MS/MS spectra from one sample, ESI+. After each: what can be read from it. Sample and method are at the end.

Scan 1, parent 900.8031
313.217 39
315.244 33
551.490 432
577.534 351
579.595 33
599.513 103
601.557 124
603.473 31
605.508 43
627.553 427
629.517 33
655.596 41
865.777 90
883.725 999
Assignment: Best ion formula, uncertain: C57H106NO6+. Much of the strong signal is not assigned to this ion. It comes off at 1690 s.

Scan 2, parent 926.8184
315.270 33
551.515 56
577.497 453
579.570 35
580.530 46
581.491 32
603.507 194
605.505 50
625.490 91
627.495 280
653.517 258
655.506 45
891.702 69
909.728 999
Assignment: Best ion formula, uncertain: C59H108NO6+. This scan alone may not settle the call. Much of the strong signal is not assigned to this ion. It comes off at 1691 s.

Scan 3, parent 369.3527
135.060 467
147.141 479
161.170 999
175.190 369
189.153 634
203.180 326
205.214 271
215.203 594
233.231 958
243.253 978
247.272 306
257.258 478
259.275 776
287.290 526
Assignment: Ion formula C27H45+; adduct and structure open. This scan alone may not settle the call. Much of the strong signal is not assigned to this ion. It comes off at 1695 s.

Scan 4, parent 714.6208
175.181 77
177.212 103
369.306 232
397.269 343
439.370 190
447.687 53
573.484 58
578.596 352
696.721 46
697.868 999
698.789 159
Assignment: Best ion formula, uncertain: C49H80NO2+. This scan alone may not settle the call. It comes off at 1695 s.

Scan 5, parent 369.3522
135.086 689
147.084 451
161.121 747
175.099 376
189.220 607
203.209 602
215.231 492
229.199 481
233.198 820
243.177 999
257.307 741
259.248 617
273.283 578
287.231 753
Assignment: Ion formula C27H45+; adduct and structure open. This scan alone may not settle the call. Much of the strong signal is not assigned to this ion. It comes off at 1717 s.

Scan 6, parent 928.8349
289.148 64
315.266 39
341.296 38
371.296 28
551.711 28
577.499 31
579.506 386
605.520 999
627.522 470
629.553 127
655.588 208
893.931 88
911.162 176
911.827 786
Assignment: Ion formula C59H110NO6+; adduct and structure open. It comes off at 1724 s.

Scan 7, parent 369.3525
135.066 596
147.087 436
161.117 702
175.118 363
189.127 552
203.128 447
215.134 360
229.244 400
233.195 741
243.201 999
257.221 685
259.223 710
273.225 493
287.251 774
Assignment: Ion formula C27H45+; adduct and structure open. This scan alone may not settle the call. Much of the strong signal is not assigned to this ion. It comes off at 1726 s.

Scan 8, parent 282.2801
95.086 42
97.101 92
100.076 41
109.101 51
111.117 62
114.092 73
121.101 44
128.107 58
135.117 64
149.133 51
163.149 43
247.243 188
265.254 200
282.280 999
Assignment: A weak lead: FA 18:1 amide, C18H35NO, [M+H]+. Estimated probability 0.61. It comes off at 1727 s.
Peak assignments: 95.086 C7H11+ | 97.101 C7H13+ | 100.076 C5H10NO+ | 109.101 C8H13+ | 111.117 C8H15+ | 114.092 C6H12NO+ | 121.101 C9H13+ | 128.107 C7H14NO+ | 135.117 C10H15+ | 149.133 C11H17+ | 247.243 C18H31+ | 265.254 C18H33O+ | 282.280 C18H36NO+ precursor

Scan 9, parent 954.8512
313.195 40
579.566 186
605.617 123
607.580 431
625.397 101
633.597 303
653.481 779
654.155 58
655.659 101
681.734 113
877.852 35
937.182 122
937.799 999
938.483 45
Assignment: Best ion formula, uncertain: C61H112NO6+. Much of the strong signal is not assigned to this ion. It comes off at 1730 s.

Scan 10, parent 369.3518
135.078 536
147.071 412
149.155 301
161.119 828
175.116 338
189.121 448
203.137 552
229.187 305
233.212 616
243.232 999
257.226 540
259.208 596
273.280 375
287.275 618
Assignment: Ion formula C27H45+; adduct and structure open. This scan alone may not settle the call. Much of the strong signal is not assigned to this ion. It comes off at 1737 s.

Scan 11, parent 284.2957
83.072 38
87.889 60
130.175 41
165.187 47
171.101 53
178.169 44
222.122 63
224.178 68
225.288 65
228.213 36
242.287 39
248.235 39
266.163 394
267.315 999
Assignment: Best ion formula, uncertain: C18H38NO+. This scan alone may not settle the call. Much of the strong signal is not assigned to this ion. It comes off at 1744 s.

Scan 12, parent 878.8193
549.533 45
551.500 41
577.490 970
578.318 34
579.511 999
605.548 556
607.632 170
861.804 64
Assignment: Best ion formula, uncertain: C55H108NO6+. Much of the strong signal is not assigned to this ion. It comes off at 1745 s.

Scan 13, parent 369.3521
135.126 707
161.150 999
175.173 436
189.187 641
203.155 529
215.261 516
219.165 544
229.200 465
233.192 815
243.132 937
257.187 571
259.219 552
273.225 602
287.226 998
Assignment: Ion formula C27H45+; adduct and structure open. This scan alone may not settle the call. Much of the strong signal is not assigned to this ion. It comes off at 1749 s.

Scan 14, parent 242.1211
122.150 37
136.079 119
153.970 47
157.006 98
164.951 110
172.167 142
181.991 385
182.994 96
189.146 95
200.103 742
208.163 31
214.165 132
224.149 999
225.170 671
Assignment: Best ion formula, uncertain: C12H20NO2S+. This scan alone may not settle the call. Much of the strong signal is not assigned to this ion. It comes off at 1756 s.

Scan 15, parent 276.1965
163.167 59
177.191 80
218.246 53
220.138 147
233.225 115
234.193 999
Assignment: Ion formula C17H26NO2+; adduct and structure open. This scan alone may not settle the call. Much of the strong signal is not assigned to this ion. It comes off at 1762 s.

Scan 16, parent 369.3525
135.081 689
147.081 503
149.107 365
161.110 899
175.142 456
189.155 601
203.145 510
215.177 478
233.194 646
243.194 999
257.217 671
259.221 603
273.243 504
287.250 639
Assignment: Ion formula C27H45+; adduct and structure open. This scan alone may not settle the call. Much of the strong signal is not assigned to this ion. It comes off at 1764 s.

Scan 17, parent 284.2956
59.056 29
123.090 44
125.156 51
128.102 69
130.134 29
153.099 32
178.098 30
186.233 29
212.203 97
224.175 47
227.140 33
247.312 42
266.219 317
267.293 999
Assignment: Best ion formula, uncertain: C18H38NO+. Estimated probability 0.87. It comes off at 1765 s.

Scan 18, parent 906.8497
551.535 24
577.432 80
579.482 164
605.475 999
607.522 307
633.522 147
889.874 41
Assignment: Best ion formula, uncertain: C57H112NO6+. Much of the strong signal is not assigned to this ion. It comes off at 1773 s.

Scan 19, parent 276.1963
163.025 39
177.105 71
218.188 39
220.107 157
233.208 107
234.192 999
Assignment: Ion formula C17H26NO2+; adduct and structure open. This scan alone may not settle the call. Much of the strong signal is not assigned to this ion. It comes off at 1773 s.

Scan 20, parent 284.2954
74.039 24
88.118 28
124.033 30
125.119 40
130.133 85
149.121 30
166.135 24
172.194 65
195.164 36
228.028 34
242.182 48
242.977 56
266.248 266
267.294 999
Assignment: Ion formula C18H38NO+; adduct and structure open. It comes off at 1776 s.

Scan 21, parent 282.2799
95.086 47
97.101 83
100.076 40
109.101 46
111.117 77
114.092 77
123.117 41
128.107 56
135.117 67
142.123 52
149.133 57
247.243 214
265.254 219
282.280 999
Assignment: A weak lead: FA 18:1 amide, C18H35NO, [M+H]+. Estimated probability 0.61. It comes off at 1780 s.
Peak assignments: 95.086 C7H11+ | 97.101 C7H13+ | 100.076 C5H10NO+ | 109.101 C8H13+ | 111.117 C8H15+ | 114.092 C6H12NO+ | 123.117 C9H15+ | 128.107 C7H14NO+ | 135.117 C10H15+ | 142.123 C8H16NO+ | 149.133 C11H17+ | 247.243 C18H31+ | 265.254 C18H33O+ | 282.280 C18H36NO+ precursor

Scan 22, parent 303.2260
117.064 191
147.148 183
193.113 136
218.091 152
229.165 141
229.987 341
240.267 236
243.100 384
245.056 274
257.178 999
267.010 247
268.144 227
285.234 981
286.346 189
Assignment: Best ion formula, uncertain: C13H32N2NaO4+. This ion alone may not settle the call. Much of the strong signal is not assigned to this ion. It comes off at 1782 s.

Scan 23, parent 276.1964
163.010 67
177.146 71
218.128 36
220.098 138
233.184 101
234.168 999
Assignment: Ion formula C17H26NO2+; adduct and structure open. This scan alone may not settle the call. Much of the strong signal is not assigned to this ion. It comes off at 1784 s.

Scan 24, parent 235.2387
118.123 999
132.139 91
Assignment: Best ion formula, uncertain: C12H31N2O2+. Estimated probability 0.72. It comes off at 1785 s.
Peak assignments: 118.123 C6H16NO+ | 132.139 C7H18NO+

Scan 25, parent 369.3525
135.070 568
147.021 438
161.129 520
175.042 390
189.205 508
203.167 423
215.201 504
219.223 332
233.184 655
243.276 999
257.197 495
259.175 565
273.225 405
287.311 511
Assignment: Ion formula C27H45+; adduct and structure open. This scan alone may not settle the call. Much of the strong signal is not assigned to this ion. It comes off at 1786 s.

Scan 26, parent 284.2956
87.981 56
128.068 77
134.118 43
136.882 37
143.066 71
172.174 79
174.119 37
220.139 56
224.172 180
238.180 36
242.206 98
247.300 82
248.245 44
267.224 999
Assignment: Best ion formula, uncertain: C18H38NO+. Much of the strong signal is not assigned to this ion. It comes off at 1786 s.

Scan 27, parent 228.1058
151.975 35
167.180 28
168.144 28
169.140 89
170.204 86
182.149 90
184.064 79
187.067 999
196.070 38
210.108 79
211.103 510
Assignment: Formula candidates: C11H18NO2S+ (score 0.26, explains 40%). It comes off at 1791 s.

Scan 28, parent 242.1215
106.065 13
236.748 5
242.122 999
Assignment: Ion C12H20NO2S+, likely [M+H]+ of C12H19NO2S; structure open. This scan alone may not settle the call. Estimated probability 0.74. It comes off at 1799 s.
Peak assignments: 106.065 C7H8N+ | 242.122 C12H20NO2S+ precursor

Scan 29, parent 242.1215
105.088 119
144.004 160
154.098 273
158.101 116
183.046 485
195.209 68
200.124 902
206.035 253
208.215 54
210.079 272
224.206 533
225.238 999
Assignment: Best ion formula, uncertain: C12H20NO2S+. This scan alone may not settle the call. Much of the strong signal is not assigned to this ion. It comes off at 1799 s.

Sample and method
Species: Homo sapiens
Acquired on: LTQ Orbitrap Velos
Study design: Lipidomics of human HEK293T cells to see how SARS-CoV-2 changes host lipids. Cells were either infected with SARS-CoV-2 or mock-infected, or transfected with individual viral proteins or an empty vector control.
Material: cells
Strain: HEK293T-ACE2
Treatment: SARS-CoV-2 infection (USA-WA1/2020)
Data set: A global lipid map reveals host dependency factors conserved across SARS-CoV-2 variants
